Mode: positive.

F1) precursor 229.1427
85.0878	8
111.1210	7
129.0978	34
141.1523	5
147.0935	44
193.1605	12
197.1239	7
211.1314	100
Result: Likely formula C12H20O4 ([M+H]+, ion C12H21O4+). This scan alone may not settle the call. Estimated probability 0.73. Retention time: 621 s.
Peak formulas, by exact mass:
211.1314 C12H19O3+ loss of H2O

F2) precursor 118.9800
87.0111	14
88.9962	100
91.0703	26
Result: Likely inorganic or metal-containing ion. This scan alone may not settle the call. Estimated probability 0.78. Retention time: 621 s.

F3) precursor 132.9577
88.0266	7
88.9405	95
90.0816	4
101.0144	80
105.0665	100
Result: Likely inorganic or metal-containing ion. This scan alone may not settle the call. Estimated probability 0.73. Retention time: 621 s.

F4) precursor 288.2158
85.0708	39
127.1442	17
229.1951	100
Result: Ion formula probably C15H30NO4+. This scan alone may not settle the call. Much of the strong signal is not assigned to this ion. Retention time: 622 s.

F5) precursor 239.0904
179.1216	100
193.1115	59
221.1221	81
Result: Composition C12H15O5+; not identified further. This scan alone may not settle the call. Much of the strong signal is not assigned to this ion. Retention time: 622 s.

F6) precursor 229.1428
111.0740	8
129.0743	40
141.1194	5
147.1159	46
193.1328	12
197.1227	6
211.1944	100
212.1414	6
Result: Composition C12H21O4+; not identified further. This scan alone may not settle the call. Much of the strong signal is not assigned to this ion. Retention time: 622 s.

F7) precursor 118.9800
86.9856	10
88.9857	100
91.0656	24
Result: Likely inorganic or metal-containing ion. This scan alone may not settle the call. Estimated probability 0.78. Retention time: 622 s.

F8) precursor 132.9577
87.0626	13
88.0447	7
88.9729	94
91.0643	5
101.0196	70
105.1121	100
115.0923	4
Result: Likely inorganic or metal-containing ion. This scan alone may not settle the call. Estimated probability 0.73. Retention time: 622 s.

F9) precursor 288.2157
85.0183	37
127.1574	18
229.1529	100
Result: Ion formula probably C15H30NO4+. This scan alone may not settle the call. Much of the strong signal is not assigned to this ion. Retention time: 623 s.

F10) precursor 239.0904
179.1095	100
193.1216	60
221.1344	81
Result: Ion formula probably C12H15O5+. This scan alone may not settle the call. Much of the strong signal is not assigned to this ion. Retention time: 623 s.

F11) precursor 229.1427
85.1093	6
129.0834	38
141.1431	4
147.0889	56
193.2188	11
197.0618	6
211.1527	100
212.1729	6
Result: Ion formula probably C12H21O4+. This scan alone may not settle the call. Much of the strong signal is not assigned to this ion. Retention time: 623 s.

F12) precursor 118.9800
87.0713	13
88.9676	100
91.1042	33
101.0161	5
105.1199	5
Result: Likely inorganic or metal-containing ion. This scan alone may not settle the call. Estimated probability 0.78. Retention time: 623 s.

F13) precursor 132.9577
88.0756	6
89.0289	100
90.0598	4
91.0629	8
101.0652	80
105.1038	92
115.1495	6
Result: Likely inorganic or metal-containing ion. This scan alone may not settle the call. Estimated probability 0.73. Retention time: 623 s.

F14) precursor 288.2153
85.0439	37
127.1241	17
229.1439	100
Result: Composition C15H30NO4+; not identified further. This scan alone may not settle the call. Estimated probability 0.90. Retention time: 624 s.
Peak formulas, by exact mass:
229.1439 C12H21O4+ loss of C3H9N

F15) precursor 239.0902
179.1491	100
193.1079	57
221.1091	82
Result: Ion formula probably C12H15O5+. This scan alone may not settle the call. Much of the strong signal is not assigned to this ion. Retention time: 624 s.

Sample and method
Sample origin: Homo sapiens
MS platform: LTQ Orbitrap Velos (Thermo Scientific)
Study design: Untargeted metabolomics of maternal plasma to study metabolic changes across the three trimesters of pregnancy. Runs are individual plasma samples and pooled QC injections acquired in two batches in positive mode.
Sample metadata: material: maternal plasma
Data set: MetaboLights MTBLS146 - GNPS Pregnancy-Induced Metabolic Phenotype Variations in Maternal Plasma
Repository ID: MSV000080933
